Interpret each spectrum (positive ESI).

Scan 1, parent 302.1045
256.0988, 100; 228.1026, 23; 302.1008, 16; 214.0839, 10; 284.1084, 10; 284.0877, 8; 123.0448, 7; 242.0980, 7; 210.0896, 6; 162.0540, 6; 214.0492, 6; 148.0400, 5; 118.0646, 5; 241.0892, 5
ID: Tentative composition C16H16NO5+. RT = 1128 s

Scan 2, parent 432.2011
167.0843, 100 C13H11+ (*C(c1ccccc1)c1ccccc1); 256.1672, 33; 432.2023, 10 C23H30NO7+ (precursor); 98.9830, 9; 70.0658, 8 C4H8N+; 276.9608, 8; 367.7971, 6; 45.0333, 5 C2H5O+; 168.0893, 5; 320.0978, 5; 103.0406, 5; 390.7102, 4; 373.0364, 4; 385.0799, 4
ID: [M]+ of C23H30NO7, probably Diphenhydramine N-glucuronide, C[N+](C)(CCOC(c1ccccc1)c1ccccc1)C1OC(C(=O)O)C(O)C(O)C1O. Likely class: Organooxygen compounds. RT = 1131 s.
Candidates for C23H30NO7 [M]+, with the chance of each: 0.73 Diphenhydramine N-glucuronide, C[N+](C)(CCOC(c1ccccc1)c1ccccc1)C1OC(C(=O)O)C(O)C(O)C1O; 0.27 not listed

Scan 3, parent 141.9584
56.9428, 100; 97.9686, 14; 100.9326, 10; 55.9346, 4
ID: Likely inorganic or metal-containing ion. RT = 1135 s

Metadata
Sample origin: Homo sapiens
Acquired on: 6545 Q-TOF LC/MS
Study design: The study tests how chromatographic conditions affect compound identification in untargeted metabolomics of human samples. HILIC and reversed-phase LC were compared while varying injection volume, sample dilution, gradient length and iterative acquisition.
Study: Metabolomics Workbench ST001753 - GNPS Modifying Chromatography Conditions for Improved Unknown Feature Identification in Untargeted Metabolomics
